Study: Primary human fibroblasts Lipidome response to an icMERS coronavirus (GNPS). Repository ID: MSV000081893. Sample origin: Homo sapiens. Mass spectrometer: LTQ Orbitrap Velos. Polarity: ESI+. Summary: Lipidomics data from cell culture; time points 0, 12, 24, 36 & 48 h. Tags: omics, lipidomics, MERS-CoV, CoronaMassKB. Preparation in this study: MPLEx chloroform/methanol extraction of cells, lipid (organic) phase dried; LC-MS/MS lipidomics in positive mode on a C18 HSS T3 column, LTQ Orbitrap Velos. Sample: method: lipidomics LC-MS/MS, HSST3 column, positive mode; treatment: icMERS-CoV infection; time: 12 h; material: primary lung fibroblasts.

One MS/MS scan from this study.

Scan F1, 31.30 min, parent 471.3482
205.2156:0.03 233.1214:0.07 251.1306:0.16(C14H19O4+) 331.2458:0.02 345.2067:1.00(C21H29O4+) 346.0294:0.02 453.3873:0.11
ID: C30H47O4+; most likely C30H46O4 as [M+H]+. No structure assigned. This scan alone may not settle the call.
